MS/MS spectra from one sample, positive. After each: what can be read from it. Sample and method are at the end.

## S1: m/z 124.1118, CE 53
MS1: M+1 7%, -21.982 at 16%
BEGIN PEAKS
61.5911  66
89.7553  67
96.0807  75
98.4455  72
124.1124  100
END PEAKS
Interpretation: Composition C8H14N+; not identified further. This scan alone may not settle the call. Some main peaks are unassigned, so the spectrum may be mixed. Retention time: 1.2 min.

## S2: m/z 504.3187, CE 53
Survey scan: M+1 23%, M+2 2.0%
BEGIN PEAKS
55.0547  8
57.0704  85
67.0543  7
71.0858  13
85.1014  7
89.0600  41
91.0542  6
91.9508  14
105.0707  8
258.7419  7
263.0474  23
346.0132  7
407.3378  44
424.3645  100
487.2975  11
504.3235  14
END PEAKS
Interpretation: Neutral losses: SO3 to 424.3645. No confident formula. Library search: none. Retention time: 1.0 min.

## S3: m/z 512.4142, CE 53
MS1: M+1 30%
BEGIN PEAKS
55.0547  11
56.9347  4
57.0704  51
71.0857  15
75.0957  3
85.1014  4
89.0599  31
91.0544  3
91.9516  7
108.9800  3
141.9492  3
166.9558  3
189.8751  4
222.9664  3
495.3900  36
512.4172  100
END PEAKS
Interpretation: [M+NH4]+ of C26H54O8; a weak lead is Dodecylheptaglycol, CCCCCCCCCCCCOCCOCCOCCOCCOCCOCCOCCO or something close to it. (p = 0.69). Retention time: 1.0 min.
Candidates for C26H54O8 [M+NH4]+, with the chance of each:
- Dodecylheptaglycol, CCCCCCCCCCCCOCCOCCOCCOCCOCCOCCOCCO (69%)
- something else (31%)
Annotated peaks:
- 55.0547 C4H7+
- 57.0704 C4H9+
- 71.0857 C5H11+
- 85.1014 C6H13+
- 89.0599 C4H9O2+
- 91.0544 C7H7+
- 495.3900 C26H55O8+
- 512.4172 C26H58NO8+ (precursor)

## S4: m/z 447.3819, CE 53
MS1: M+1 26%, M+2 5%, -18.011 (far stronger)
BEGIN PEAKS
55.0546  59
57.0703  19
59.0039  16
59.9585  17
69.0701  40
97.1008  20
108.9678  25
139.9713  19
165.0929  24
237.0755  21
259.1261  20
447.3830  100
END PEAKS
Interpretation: Composition C29H51O3+; not identified further. This scan alone may not settle the call. Retention time: 1.3 min.

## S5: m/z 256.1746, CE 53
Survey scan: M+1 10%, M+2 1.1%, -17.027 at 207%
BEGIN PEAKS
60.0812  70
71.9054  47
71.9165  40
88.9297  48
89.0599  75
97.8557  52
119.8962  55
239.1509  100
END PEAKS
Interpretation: Composition C10H26NO6+; not identified further. Another ion of the same compound would help confirm this. Retention time: 1.1 min.

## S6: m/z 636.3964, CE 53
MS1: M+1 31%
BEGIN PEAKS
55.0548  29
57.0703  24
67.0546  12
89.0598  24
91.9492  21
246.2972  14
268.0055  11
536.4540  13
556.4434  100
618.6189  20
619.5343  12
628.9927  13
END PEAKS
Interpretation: Neutral losses: SO3 to 556.4434. No confident formula. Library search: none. Retention time: 1.0 min.

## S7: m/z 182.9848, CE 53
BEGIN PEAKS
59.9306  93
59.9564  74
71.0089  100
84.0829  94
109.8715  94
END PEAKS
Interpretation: Likely inorganic or metal-containing ion. This scan alone may not settle the call. (p = 0.78). Retention time: 0.4 min.

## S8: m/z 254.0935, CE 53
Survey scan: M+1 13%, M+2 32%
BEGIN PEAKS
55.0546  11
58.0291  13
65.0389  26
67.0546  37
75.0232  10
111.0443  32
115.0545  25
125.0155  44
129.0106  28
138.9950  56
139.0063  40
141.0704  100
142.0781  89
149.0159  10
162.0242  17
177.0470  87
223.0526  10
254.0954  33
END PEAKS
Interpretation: Likely formula C13H16ClNO2 ([M+H]+, ion C13H17ClNO2+). (p = 0.74). Retention time: 1.0 min.
Candidates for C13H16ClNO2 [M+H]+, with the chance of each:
- Cyclohexanone, 2-(2-chlorophenyl)-6-hydroxy-2-(methylamino), CNC1(c2ccccc2Cl)CCCC(O)C1=O (35%)
- CNC1(c2ccccc2Cl)CCC(O)CC1=O (12%)
- something else (53%)
Annotated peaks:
- 55.0546 C4H7+
- 58.0291 C2H4NO+
- 65.0389 C5H5+
- 67.0546 C5H7+
- 111.0443 C6H7O2+
- 115.0545 C9H7+
- 125.0155 C7H6Cl+
- 129.0106 C6H6ClO+
- 138.9950 C7H4ClO+
- 141.0704 C11H9+
- 142.0781 C11H10+•
- 149.0159 C9H6Cl+
- 162.0242 C10H7Cl+•
- 177.0470 C11H10Cl+
- 223.0526 C12H12ClO2+
- 254.0954 C13H17ClNO2+ (precursor)

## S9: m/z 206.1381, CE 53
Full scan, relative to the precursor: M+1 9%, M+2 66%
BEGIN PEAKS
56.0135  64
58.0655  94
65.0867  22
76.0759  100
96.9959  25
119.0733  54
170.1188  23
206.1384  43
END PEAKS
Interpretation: [M+H]+ of C9H19NO4; best candidate, uncertain: Dexpanthenol, CC(C)(CO)C(O)C(=O)NCCCO. (p = 0.56). Retention time: 1.1 min.
Candidates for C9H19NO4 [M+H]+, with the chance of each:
- Dexpanthenol, CC(C)(CO)C(O)C(=O)NCCCO (56%)
- something else (44%)
Annotated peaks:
- 56.0135 C2H2NO+
- 58.0655 C3H8N+
- 76.0759 C3H10NO+
- 119.0733 C8H9N+•
- 170.1188 C9H16NO2+
- 206.1384 C9H20NO4+ (precursor)

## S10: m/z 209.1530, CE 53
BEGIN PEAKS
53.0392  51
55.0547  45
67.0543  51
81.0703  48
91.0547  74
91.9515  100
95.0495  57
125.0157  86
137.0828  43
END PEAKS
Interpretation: Ion formula probably C13H21O2+. (p = 0.85) The spectrum may be mixed. Retention time: 1.0 min.
Annotated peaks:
- 53.0392 C4H5+
- 55.0547 C4H7+
- 67.0543 C5H7+
- 81.0703 C6H9+
- 91.0547 C7H7+
- 95.0495 C6H7O+

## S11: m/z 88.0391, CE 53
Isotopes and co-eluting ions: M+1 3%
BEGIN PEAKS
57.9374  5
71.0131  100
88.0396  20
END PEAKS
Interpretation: Composition C3H6NO2+; not identified further. This scan alone may not settle the call. (p = 0.98). Retention time: 0.8 min.
Annotated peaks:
- 71.0131 C3H3O2+
- 88.0396 C3H6NO2+ (precursor)

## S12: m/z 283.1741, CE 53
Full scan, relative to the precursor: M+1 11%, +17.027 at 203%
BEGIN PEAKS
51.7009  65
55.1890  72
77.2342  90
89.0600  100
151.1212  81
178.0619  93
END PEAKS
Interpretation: Ion formula probably C12H27O7+. Some main peaks are unassigned, so the spectrum may be mixed. Retention time: 1.1 min.

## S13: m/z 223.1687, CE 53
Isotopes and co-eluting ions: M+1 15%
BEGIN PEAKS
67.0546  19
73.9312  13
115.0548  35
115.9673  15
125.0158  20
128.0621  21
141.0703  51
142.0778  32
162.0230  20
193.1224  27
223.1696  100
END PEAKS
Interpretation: Ion formula probably C14H23O2+. Retention time: 1.2 min.

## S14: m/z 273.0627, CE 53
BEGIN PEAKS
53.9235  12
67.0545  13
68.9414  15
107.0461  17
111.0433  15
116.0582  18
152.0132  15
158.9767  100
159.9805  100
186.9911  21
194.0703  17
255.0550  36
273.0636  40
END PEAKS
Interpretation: Ion formula probably C13H16Cl2NO+. What was isolated is the M+1 isotope of that ion. Retention time: 1.3 min.

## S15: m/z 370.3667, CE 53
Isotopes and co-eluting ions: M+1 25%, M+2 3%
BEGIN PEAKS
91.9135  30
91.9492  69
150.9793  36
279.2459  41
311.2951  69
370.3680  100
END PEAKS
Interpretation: Ion formula probably C23H48NO2+. Some main peaks are unassigned, so the spectrum may be mixed. Retention time: 0.8 min.

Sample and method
Organism: Rattus norvegicus
Mass spectrometer: Thermo Q Exactive Orbitrap
Study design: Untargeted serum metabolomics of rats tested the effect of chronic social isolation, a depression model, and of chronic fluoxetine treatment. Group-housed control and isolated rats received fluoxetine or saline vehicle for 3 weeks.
Sample: health: control (group housed); time: 3 weeks treatment; treatment: fluoxetine; material: serum; dose: 15 mg/kg/day
Dataset: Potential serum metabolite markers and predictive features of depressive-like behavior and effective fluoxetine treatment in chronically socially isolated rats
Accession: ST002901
